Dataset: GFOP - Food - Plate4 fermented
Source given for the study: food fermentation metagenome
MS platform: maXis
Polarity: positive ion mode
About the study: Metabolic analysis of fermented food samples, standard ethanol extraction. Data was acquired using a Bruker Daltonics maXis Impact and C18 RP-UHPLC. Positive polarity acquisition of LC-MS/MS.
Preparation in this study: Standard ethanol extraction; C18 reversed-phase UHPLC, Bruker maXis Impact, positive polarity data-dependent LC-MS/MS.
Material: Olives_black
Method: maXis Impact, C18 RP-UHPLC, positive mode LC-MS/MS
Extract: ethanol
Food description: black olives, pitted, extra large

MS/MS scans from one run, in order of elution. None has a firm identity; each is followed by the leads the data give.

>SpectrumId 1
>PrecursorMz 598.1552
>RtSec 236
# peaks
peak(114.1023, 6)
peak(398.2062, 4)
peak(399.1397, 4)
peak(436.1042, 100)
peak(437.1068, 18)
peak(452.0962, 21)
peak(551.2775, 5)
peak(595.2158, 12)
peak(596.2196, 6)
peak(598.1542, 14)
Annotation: Mass differences fit C6H10O4 to 452.0962, C6H10O5 to 436.1042.

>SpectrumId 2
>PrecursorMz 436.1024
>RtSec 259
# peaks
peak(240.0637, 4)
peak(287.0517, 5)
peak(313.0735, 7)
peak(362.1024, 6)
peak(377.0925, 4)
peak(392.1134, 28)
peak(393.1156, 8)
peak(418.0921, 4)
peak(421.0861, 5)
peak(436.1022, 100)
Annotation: Mass differences fit H2O to 418.0921, CO2 to 392.1134, C2H2O3 to 362.1024.

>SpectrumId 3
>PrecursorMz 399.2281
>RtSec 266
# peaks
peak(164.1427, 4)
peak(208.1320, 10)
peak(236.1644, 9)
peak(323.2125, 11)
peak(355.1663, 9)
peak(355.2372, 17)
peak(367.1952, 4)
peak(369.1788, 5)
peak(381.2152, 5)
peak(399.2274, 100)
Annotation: Likely formula C23H30N2O4 ([M+H]+, ion C23H31N2O4+).
Fragment ions: 164.1427 = C11H18N+; 208.1320 = C12H18NO2+; 236.1644 = C14H22NO2+; 323.2125 = C21H27N2O+; 355.1663 = C20H23N2O4+; 355.2372 = C22H31N2O2+; 369.1788 = C21H25N2O4+; 381.2152 = C23H29N2O3+; 399.2274 = C23H31N2O4+ (precursor)
